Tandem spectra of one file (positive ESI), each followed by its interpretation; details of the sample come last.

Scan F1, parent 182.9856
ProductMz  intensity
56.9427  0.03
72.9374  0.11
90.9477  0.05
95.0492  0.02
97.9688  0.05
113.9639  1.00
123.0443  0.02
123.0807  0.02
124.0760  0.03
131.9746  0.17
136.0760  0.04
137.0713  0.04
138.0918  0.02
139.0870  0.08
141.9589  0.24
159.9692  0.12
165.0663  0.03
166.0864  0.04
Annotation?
Likely inorganic or metal-containing ion. RT = 35 s

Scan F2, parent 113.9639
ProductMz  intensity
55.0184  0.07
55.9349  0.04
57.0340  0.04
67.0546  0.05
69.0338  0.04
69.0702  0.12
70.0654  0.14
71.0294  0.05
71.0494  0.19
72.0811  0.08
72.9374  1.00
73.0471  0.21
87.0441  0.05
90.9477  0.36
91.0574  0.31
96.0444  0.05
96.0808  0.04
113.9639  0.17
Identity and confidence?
Probably not a sample metabolite as such: iron adduct ion, FeC2H4NO+. RT = 36 s

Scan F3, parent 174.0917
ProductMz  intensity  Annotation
60.0561  0.03
70.0654  0.04  C4H8N+
74.0239  0.10
81.0337  0.55  C5H5O+ (loss of C6H7N)
85.0649  0.03  C5H9O+ (loss of C6H3N)
87.0442  0.04
97.0649  0.08  C6H9O+ (loss of C5H3N)
99.0441  0.07
99.0805  0.03
101.0962  0.03
111.0442  0.03
116.0709  0.03
127.0756  0.03
128.1073  0.04
139.0758  0.02
155.1069  0.03
157.0497  0.02
174.0916  1.00  C11H12NO+ precursor
Which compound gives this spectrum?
Best ion formula, uncertain: C11H12NO+. A better scan would help confirm this. RT = 36 s

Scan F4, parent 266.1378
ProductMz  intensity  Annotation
55.0548  0.15  C4H7+
70.0654  0.07  C4H8N+
83.0493  0.07  C5H7O+
84.0809  0.06  C5H10N+
86.0965  0.08  C5H12N+
90.0550  0.13  C3H8NO2+
97.0649  0.08  C6H9O+
101.0598  0.23  C5H9O2+
122.0714  0.06
141.0661  0.11
152.0569  0.08
153.0408  0.17
165.1024  0.13
166.0865  0.36  C9H12NO2+
167.0816  0.12
168.0658  0.07  C8H10NO3+ (loss of C6H10O)
220.1178  0.13
266.1386  1.00  C14H20NO4+ precursor
What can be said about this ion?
Best ion formula, uncertain: C14H20NO4+. RT = 36 s

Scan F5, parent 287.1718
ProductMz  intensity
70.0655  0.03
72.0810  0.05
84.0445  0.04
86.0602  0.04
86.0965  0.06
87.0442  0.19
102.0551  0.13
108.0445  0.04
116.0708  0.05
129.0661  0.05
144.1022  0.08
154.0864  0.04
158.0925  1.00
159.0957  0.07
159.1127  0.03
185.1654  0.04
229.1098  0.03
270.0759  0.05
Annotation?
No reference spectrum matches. Formula candidates: C12H23N4O4+, score 0.09. Low-mass fragments fit 158.0925 C6H12N3O2+, 144.1022 C7H14NO2+, 102.0551 C4H8NO2+, 87.0442 C4H7O2+, 86.0965 C5H12N+. RT = 37 s

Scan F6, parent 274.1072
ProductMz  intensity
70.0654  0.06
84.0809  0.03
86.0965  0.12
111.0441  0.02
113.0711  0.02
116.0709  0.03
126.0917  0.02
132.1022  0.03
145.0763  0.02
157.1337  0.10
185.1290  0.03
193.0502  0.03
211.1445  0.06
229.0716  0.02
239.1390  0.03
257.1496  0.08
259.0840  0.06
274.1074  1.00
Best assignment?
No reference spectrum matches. No formula scored well. Low-mass fragments fit 157.1337 C8H17N2O+, 145.0763 C9H9N2+, 132.1022 C6H14NO2+, 126.0917 C7H12NO+, 116.0709 C5H10NO2+, 113.0711 C5H9N2O+, 111.0441 C6H7O2+, 86.0965 C5H12N+, 84.0809 C5H10N+, 70.0654 C4H8N+. Commonly read as 86.0965 (leucine or isoleucine immonium), 84.0809 (lysine or pipecolate immonium), 70.0654 (proline immonium), though other structures fit. RT = 38 s

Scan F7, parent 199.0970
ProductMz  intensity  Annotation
85.0285  0.15  C4H5O2+
93.0700  0.13  C7H9+
95.0492  0.16  C6H7O+
99.0441  0.30  C5H7O2+
111.0806  0.11  C7H11O+ (loss of C3H4O3)
126.0916  0.14
128.9511  0.15
135.0807  0.20  C9H11O+ (loss of CH2O2 + H2O)
137.0600  0.12  C8H9O2+ (loss of C2H6O2)
139.0757  0.19  C8H11O2+ (loss of C2H4O2)
141.0550  0.13  C7H9O3+ (loss of C3H6O)
153.0912  0.10  C9H13O2+ (loss of CH2O2)
154.0864  1.00
155.0705  0.20  C8H11O3+ (loss of C2H4O)
163.0753  0.12  C10H11O2+ (loss of 2 H2O)
181.0862  0.26  C10H13O3+ (loss of H2O)
182.0816  0.18
199.0955  0.11  C10H15O4+ precursor
What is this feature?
Composition C10H15O4+; not identified further. RT = 39 s

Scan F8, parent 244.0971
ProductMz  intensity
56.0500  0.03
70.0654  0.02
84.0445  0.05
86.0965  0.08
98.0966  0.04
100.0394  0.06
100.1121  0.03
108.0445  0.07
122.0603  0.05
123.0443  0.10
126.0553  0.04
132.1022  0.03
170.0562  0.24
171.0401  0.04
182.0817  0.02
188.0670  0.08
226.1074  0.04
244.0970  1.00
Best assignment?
Composition C14H14NO3+; not identified further. A better scan would help confirm this. RT = 40 s

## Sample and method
Species: Homo sapiens
Acquired on: Q Exactive
Study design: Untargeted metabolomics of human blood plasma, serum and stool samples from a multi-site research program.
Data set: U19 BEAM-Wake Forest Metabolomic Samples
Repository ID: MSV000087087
